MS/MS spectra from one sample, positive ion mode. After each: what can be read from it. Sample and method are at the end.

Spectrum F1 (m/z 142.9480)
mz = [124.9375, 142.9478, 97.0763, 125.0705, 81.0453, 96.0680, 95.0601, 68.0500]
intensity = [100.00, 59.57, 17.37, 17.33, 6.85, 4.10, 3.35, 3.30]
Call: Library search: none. No confident formula. Precursor loses H2O to 124.9375. tR 14 s.

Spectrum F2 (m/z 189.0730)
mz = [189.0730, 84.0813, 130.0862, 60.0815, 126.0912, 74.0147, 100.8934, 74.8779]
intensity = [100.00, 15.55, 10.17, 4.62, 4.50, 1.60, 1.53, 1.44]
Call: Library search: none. No confident formula. tR 15 s.

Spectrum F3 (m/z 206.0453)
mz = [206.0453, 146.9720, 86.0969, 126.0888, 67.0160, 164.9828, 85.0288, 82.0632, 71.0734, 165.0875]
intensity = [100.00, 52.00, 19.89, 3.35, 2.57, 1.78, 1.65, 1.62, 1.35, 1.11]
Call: [M+Na]+ of C5H13NO4S, probably choline sulfate, C[N+](C)(C)CCOS(=O)(=O)[O-]. Likely class: Organic sulfuric acids and derivatives. Confidence 0.80. tR 15 s.
Peaks: 206.0453 = precursor; 146.9720 = C2H4NaO4S+; 126.0888 = C5H13NNaO+ from *OCC[N+](C)(C)C; 86.0969 = C5H12N+; 67.0160 = C2H4NaO+
Chance of each structure for C5H13NO4S [M+Na]+: choline sulfate, C[N+](C)(C)CCOS(=O)(=O)[O-]: 0.80; not listed: 0.20

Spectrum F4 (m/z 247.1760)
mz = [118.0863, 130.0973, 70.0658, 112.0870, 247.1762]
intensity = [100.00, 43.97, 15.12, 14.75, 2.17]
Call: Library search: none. Ranked ion formulas (unconfirmed): C10H23N4O3+ 0.67. If right, neutral C10H22N4O3, [M+H]+. Assuming C10H23N4O3+: peaks explained: 130.0973 C5H12N3O+, 118.0863 C5H12NO2+, 112.0870 C5H10N3+, 70.0658 C4H8N+. tR 16 s.

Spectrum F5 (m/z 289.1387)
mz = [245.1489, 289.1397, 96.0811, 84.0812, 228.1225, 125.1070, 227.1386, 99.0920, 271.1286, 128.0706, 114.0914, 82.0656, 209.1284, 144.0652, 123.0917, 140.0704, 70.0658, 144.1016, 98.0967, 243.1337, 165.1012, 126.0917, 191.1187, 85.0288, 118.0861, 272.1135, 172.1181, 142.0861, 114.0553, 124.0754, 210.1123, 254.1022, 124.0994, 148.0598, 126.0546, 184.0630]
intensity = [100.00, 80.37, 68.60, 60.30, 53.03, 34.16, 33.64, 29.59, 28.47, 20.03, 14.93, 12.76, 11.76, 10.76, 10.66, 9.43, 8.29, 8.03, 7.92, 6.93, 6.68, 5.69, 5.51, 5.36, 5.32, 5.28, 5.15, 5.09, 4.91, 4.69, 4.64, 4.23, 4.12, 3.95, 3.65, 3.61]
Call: Best ion formula, uncertain: C12H21N2O6+. Confidence 0.63. tR 17 s.
Peaks: 289.1397 = precursor; 272.1135 = C12H18NO6+; 271.1286 = C12H19N2O5+; 254.1022 = C12H16NO5+; 243.1337 = C11H19N2O4+; 227.1386 = C11H19N2O3+; 210.1123 = C11H16NO3+; 209.1284 = C11H17N2O2+; 191.1187 = C11H15N2O+; 144.1016 = C7H14NO2+; 144.0652 = C6H10NO3+; 142.0861 = C7H12NO2+; 140.0704 = C7H10NO2+; 128.0706 = C6H10NO2+; 126.0917 = C7H12NO+; 125.1070 = C7H13N2+; 124.0754 = C7H10NO+; 123.0917 = C7H11N2+; 118.0861 = C5H12NO2+; 114.0914 = C6H12NO+; 114.0553 = C5H8NO2+; 99.0920 = C5H11N2+; 98.0967 = C6H12N+; 96.0811 = C6H10N+; 85.0288 = C4H5O2+; 84.0812 = C5H10N+; 82.0656 = C5H8N+; 70.0658 = C4H8N+

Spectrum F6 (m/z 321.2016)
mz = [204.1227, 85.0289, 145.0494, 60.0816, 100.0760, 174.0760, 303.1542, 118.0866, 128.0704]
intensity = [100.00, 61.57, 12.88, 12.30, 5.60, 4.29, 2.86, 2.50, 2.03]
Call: Best ion formula, uncertain: C14H29N2O6+. Confidence 0.67. tR 18 s.
Peaks: 204.1227 = C9H18NO4+; 174.0760 = C7H12NO4+; 145.0494 = C6H9O4+; 100.0760 = C5H10NO+; 85.0289 = C4H5O2+; 60.0816 = C3H10N+

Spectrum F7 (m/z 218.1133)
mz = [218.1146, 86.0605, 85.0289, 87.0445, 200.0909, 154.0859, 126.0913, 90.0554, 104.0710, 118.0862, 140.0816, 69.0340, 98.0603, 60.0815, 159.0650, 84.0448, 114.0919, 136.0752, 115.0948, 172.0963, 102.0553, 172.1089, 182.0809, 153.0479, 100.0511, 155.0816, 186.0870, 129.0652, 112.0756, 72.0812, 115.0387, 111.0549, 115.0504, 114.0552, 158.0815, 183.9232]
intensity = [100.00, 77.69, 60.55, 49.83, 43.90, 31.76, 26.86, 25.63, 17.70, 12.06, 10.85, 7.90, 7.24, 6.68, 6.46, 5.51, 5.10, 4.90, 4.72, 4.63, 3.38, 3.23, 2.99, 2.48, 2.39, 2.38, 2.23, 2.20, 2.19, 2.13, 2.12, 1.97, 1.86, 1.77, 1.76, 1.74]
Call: Ion C8H16N3O4+, likely [M+H]+ of C8H15N3O4; structure open. Likely class: Carboxylic acids and derivatives. Confidence 0.83. tR 21 s.
Peaks: 218.1146 = precursor; 172.1089 = C7H14N3O2+; 159.0650 = C7H11O4+; 140.0816 = C6H10N3O+; 126.0913 = C7H12NO+; 118.0862 = C5H12NO2+; 114.0919 = C6H12NO+; 104.0710 = C4H10NO2+; 102.0553 = C4H8NO2+; 98.0603 = C5H8NO+; 90.0554 = C3H8NO2+; 87.0445 = C4H7O2+; 86.0605 = C4H8NO+; 85.0289 = C4H5O2+; 84.0448 = C4H6NO+; 69.0340 = C4H5O+; 60.0815 = C3H10N+

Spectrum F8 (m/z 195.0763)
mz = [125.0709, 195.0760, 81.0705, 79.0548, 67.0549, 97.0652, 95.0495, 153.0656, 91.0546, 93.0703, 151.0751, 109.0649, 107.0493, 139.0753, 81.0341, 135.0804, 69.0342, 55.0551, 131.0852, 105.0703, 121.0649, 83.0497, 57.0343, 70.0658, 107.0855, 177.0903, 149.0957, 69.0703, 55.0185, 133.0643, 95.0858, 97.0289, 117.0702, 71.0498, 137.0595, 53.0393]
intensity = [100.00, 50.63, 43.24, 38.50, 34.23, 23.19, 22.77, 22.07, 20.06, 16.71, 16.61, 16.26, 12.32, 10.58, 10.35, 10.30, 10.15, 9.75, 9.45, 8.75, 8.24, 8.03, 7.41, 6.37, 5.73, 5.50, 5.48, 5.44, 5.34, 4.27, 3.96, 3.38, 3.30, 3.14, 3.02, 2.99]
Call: Ion C9H11N2O3+, likely [M+H]+ of C9H10N2O3; structure open. Confidence 0.81. tR 22 s.
Peaks: 195.0760 = precursor; 153.0656 = C7H9N2O2+; 139.0753 = C8H11O2+; 125.0709 = C6H9N2O+; 121.0649 = C8H9O+; 109.0649 = C7H9O+; 107.0855 = C8H11+; 107.0493 = C7H7O+; 105.0703 = C8H9+; 97.0652 = C6H9O+; 95.0495 = C6H7O+; 93.0703 = C7H9+; 91.0546 = C7H7+; 83.0497 = C5H7O+; 81.0705 = C6H9+; 81.0341 = C5H5O+; 79.0548 = C6H7+; 70.0658 = C4H8N+; 69.0703 = C5H9+; 69.0342 = C4H5O+; 67.0549 = C5H7+; 57.0343 = C3H5O+; 55.0551 = C4H7+; 55.0185 = C3H3O+

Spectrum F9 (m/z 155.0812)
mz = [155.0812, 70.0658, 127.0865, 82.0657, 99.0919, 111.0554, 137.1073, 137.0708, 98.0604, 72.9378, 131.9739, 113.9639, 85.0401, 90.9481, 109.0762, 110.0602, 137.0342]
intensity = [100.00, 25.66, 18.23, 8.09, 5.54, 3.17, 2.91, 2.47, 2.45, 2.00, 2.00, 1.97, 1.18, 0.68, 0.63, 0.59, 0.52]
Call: Likely Cyclo-prolylglycine, O=C1NCC(=O)N2CCCC12 or a close isomer (C7H10N2O2, [M+H]+). Likely class: Carboxylic acids and derivatives. Confidence 0.90. tR 22 s.
Peaks: 155.0812 = precursor; 137.0708 = C7H9N2O+; 127.0865 = C6H11N2O+; 111.0554 = C5H7N2O+; 99.0919 = C5H11N2+; 98.0604 = C5H8NO+; 85.0401 = C3H5N2O+; 82.0657 = C5H8N+; 70.0658 = C4H8N+
Chance of each structure for C7H10N2O2 [M+H]+: Cyclo-prolylglycine, O=C1NCC(=O)N2CCCC12: 0.90; not listed: 0.10

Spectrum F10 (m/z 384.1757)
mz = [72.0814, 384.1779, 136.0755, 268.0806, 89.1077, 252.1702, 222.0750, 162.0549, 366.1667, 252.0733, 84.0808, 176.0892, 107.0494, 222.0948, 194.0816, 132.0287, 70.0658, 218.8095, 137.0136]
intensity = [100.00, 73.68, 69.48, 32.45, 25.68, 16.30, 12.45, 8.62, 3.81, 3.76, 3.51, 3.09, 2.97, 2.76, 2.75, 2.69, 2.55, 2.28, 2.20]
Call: Best ion formula, uncertain: C17H26N3O7+. Another ion of the same compound would help confirm this. Confidence 0.76. tR 23 s.
Peaks: 384.1779 = precursor; 252.1702 = C13H22N3O2+; 162.0549 = C9H8NO2+; 136.0755 = C8H10NO+; 89.1077 = C4H13N2+; 72.0814 = C4H10N+

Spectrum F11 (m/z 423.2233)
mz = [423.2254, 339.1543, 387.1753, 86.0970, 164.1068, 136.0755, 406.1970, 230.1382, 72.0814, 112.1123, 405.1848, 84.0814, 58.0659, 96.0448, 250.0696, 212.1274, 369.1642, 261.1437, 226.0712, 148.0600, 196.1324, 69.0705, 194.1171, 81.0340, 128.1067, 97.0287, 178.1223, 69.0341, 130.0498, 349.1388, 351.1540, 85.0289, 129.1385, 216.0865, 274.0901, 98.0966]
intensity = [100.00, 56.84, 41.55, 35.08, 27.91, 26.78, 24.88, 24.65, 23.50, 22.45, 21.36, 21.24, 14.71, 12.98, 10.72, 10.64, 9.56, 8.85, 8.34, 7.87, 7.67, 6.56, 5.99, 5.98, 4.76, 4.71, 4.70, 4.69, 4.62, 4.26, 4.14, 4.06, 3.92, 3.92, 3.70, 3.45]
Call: Best ion formula, uncertain: C20H31N4O6+. Confidence 0.56. tR 24 s.
Peaks: 423.2254 = precursor; 406.1970 = C20H28N3O6+; 349.1388 = C17H21N2O6+; 250.0696 = C10H10N4O4+•; 226.0712 = C10H12NO5+; 216.0865 = C9H14NO5+; 212.1274 = C9H16N4O2+•; 196.1324 = C9H16N4O+•; 194.1171 = C11H16NO2+; 178.1223 = C11H16NO+; 164.1068 = C10H14NO+; 148.0600 = C5H10NO4+; 136.0755 = C8H10NO+; 130.0498 = C5H8NO3+; 129.1385 = C7H17N2+; 128.1067 = C7H14NO+; 112.1123 = C7H14N+; 98.0966 = C6H12N+; 97.0287 = C5H5O2+; 96.0448 = C5H6NO+; 86.0970 = C5H12N+; 85.0289 = C4H5O2+; 84.0814 = C5H10N+; 81.0340 = C5H5O+; 72.0814 = C4H10N+; 69.0705 = C5H9+; 69.0341 = C4H5O+; 58.0659 = C3H8N+
Chance of each structure for C20H30N4O6 [M+H]+: TMC-52B, NCCCNCCCCNC(=O)C(Cc1ccc(O)cc1)NC(=O)C1OC1C(=O)O: 0.07; NCCCCN(CCCN)C(=O)C(Cc1ccc(O)cc1)NC(=O)C1OC1C(=O)O: 0.06; TMC-52A, NCCCCNCCCNC(=O)C(Cc1ccc(O)cc1)NC(=O)C1OC1C(=O)O: 0.04; not listed: 0.83

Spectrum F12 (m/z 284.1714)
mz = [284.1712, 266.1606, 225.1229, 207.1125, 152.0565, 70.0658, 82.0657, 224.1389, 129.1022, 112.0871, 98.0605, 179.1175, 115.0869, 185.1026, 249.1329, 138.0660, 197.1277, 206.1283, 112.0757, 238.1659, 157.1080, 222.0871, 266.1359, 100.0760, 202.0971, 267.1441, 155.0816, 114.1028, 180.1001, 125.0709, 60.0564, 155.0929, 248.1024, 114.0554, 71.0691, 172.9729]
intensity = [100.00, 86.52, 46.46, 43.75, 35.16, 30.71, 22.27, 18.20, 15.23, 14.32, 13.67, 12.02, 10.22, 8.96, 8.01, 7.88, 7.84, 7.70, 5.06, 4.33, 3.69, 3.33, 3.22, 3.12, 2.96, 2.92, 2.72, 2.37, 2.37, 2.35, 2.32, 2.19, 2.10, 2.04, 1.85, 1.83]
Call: Ion C12H22N5O3+, likely [M+H]+ of C12H21N5O3; structure open. Likely class: Carboxylic acids and derivatives. Confidence 0.85. tR 25 s.
Peaks: 284.1712 = precursor; 238.1659 = C11H20N5O+; 225.1229 = C9H15N5O2+•; 207.1125 = C11H15N2O2+; 206.1283 = C11H16N3O+; 179.1175 = C10H15N2O+; 157.1080 = C6H13N4O+; 152.0565 = C5H6N5O+; 138.0660 = C6H8N3O+; 129.1022 = C6H13N2O+; 115.0869 = C5H11N2O+; 112.0871 = C5H10N3+; 112.0757 = C6H10NO+; 98.0605 = C5H8NO+; 82.0657 = C5H8N+; 70.0658 = C4H8N+

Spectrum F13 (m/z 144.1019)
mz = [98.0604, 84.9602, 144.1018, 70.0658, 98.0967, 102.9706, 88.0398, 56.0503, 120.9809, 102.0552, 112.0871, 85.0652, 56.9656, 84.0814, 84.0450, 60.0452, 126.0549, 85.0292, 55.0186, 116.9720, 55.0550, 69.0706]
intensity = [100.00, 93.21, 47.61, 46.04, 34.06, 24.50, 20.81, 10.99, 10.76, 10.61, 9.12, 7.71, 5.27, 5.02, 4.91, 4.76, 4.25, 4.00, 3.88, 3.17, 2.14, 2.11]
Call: Best ion formula, uncertain: C7H14NO2+. Confidence 0.83. tR 25 s.
Peaks: 144.1018 = precursor; 102.0552 = C4H8NO2+; 98.0967 = C6H12N+; 98.0604 = C5H8NO+; 88.0398 = C3H6NO2+; 85.0652 = C5H9O+; 85.0292 = C4H5O2+; 84.0814 = C5H10N+; 84.0450 = C4H6NO+; 70.0658 = C4H8N+; 60.0452 = C2H6NO+; 56.0503 = C3H6N+

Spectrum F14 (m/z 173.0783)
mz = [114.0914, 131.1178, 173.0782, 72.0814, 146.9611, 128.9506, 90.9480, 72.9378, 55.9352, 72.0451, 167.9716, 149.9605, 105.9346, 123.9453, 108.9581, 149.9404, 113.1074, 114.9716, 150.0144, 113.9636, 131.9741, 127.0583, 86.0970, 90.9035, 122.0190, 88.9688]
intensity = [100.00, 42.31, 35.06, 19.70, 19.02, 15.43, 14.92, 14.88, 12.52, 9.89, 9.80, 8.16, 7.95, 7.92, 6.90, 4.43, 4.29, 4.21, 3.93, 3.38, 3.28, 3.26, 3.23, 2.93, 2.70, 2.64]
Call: Reads as inorganic or metal-containing ion. This scan alone may not settle the call. Confidence 0.78. tR 26 s.

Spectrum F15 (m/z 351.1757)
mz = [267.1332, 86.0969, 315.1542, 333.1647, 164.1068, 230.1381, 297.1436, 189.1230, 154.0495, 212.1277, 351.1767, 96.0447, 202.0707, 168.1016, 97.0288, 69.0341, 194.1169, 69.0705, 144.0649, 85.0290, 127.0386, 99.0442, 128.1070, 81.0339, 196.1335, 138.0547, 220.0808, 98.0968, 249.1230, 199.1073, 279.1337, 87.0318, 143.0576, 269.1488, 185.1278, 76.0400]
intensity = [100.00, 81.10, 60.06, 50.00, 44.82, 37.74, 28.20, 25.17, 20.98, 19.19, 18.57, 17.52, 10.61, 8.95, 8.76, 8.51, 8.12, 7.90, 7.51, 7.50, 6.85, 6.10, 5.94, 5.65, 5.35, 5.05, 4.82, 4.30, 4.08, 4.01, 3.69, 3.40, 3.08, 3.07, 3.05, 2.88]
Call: Ion C14H27N2O8+, likely [M+H]+ of C14H26N2O8; structure open. tR 26 s.

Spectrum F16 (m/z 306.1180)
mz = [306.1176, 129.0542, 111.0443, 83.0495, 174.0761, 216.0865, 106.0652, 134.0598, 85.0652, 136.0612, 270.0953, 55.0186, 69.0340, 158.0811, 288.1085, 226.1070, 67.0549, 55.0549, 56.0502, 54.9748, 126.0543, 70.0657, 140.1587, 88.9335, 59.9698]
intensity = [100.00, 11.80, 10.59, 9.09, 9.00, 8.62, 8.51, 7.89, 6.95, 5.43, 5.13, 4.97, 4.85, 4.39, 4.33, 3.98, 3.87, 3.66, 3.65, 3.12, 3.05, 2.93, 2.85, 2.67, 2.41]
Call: Best ion formula, uncertain: C12H20NO8+. Another ion of the same compound would help confirm this. Confidence 0.82. tR 27 s.
Peaks: 306.1176 = precursor; 288.1085 = C12H18NO7+; 226.1070 = C11H16NO4+; 216.0865 = C9H14NO5+; 174.0761 = C7H12NO4+; 158.0811 = C7H12NO3+; 136.0612 = C4H10NO4+; 134.0598 = C8H8NO+; 129.0542 = C6H9O3+; 126.0543 = C6H8NO2+; 111.0443 = C6H7O2+; 106.0652 = C7H8N+; 85.0652 = C5H9O+; 83.0495 = C5H7O+; 70.0657 = C4H8N+; 69.0340 = C4H5O+; 67.0549 = C5H7+; 56.0502 = C3H6N+; 55.0549 = C4H7+; 55.0186 = C3H3O+

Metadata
Organism or sample type: Solanum tuberosum
MS platform: Orbitrap
Sample: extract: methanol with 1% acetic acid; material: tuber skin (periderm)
